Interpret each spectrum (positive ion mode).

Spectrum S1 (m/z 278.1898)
91.054 -- 2 = C7H7+
105.070 -- 4 = C8H9+
155.084 -- 3
191.084 -- 5
192.091 -- 2
205.104 -- 2
218.106 -- 5
233.133 -- 17 = C18H17+ (loss of C2H7N)
234.136 -- 3
278.190 -- 100 = C20H24N+ (precursor)
Ion formula C20H24N+; adduct and structure open. This scan alone may not settle the call. Observed at 250 s.

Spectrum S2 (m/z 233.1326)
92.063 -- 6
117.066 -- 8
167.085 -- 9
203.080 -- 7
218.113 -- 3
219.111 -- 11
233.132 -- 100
Tentative composition C18H17+. This scan alone may not settle the call. Observed at 250 s.

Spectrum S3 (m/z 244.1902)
109.100 -- 7 = C8H13+
120.081 -- 8 = C8H10N+
136.076 -- 6
163.152 -- 8
174.140 -- 9
226.179 -- 100 = C13H24NO2+ (loss of H2O)
226.212 -- 25
227.099 -- 7
227.180 -- 17
228.803 -- 6
Tentatively N-Undecanoylglycine, CCCCCCCCCCC(=O)NCC(=O)O or a related isomer (C13H25NO3, [M+H]+). Observed at 253 s.
Candidates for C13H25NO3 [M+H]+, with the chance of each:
  N-Undecanoylglycine, CCCCCCCCCCC(=O)NCC(=O)O (0.56)
  not listed (0.44)

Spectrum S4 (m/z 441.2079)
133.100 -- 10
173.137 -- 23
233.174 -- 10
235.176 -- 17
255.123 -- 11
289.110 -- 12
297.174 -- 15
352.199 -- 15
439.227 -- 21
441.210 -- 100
Tentative composition C20H34NaO9+. Another ion of the same compound would help confirm this. Observed at 255 s.

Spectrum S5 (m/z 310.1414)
148.111 -- 15
149.130 -- 2
187.100 -- 4 = C12H13NO+•
227.071 -- 2 = C14H11O3+ (loss of C3H10NNa)
270.041 -- 4
273.088 -- 2
310.142 -- 100 = C17H21NNaO3+ (precursor)
Ion C17H21NNaO3+, likely [M+Na]+ of C17H21NO3; structure open. Observed at 259 s.

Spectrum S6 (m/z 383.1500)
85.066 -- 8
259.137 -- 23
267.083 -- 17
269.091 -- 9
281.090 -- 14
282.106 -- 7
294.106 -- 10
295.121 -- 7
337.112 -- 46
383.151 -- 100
Ion formula C22H24ClN2O2+; adduct and structure open. This scan alone may not settle the call. Observed at 264 s.

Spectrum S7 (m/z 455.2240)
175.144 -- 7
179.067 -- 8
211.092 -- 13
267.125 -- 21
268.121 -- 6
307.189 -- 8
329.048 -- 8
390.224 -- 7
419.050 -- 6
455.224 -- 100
Tentative composition C21H36NaO9+. Another ion of the same compound would help confirm this. Observed at 264 s.

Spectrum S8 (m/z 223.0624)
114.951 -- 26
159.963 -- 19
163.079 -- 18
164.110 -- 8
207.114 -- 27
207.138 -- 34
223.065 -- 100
Reads as metal adduct ion. This scan alone may not settle the call. Observed at 269 s.

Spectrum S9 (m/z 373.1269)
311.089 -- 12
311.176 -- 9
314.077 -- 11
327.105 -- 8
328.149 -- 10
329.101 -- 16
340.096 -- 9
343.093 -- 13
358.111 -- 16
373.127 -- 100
Tentative composition C20H21O7+. Observed at 277 s.

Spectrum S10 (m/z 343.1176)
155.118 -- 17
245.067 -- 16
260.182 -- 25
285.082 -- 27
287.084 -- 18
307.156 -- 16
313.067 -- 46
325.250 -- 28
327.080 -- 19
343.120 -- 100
Ion C19H19O6+, likely [M+H]+ of C19H18O6; structure open. Much of the strong signal is not assigned to this ion. Observed at 278 s.

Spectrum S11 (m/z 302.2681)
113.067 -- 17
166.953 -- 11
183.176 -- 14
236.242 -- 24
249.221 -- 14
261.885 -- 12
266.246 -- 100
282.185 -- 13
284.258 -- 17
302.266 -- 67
Tentative composition C17H36NO3+. Observed at 279 s.

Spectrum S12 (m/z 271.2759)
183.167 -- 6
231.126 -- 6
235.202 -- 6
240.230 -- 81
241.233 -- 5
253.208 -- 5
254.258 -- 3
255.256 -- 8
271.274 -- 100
Tentative composition C16H35N2O+. This scan alone may not settle the call. Observed at 281 s.

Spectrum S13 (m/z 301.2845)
240.233 -- 100 = C15H30NO+ (loss of C2H7NO)
241.236 -- 14
301.286 -- 87 = C17H37N2O2+ (precursor)
Tentatively lauramidopropyl dimethylamine oxide, CCCCCCCCCCCC(=O)NCCC[N+](C)(C)[O-] or a related isomer (C17H36N2O2, [M+H]+). Observed at 286 s.
Candidates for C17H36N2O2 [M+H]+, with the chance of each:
  lauramidopropyl dimethylamine oxide, CCCCCCCCCCCC(=O)NCCC[N+](C)(C)[O-] (0.65)
  not listed (0.35)

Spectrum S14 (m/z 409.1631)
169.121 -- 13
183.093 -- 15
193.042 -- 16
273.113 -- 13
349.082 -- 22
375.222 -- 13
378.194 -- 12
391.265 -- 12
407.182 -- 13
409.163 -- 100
Tentative composition C22H26NaO6+. Another ion of the same compound would help confirm this. Observed at 288 s.

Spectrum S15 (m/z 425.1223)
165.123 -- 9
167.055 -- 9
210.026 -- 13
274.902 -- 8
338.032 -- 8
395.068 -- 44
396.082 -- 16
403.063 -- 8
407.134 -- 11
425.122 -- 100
Ion formula C21H22NaO8+; adduct and structure open. This scan alone may not settle the call. Observed at 289 s.

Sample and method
Organism or sample type: Homo sapiens
Mass spectrometer: maXis
Preparation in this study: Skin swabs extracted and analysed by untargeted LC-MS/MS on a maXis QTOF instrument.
Material: skin swab
Clinical group: psoriasis
Dataset: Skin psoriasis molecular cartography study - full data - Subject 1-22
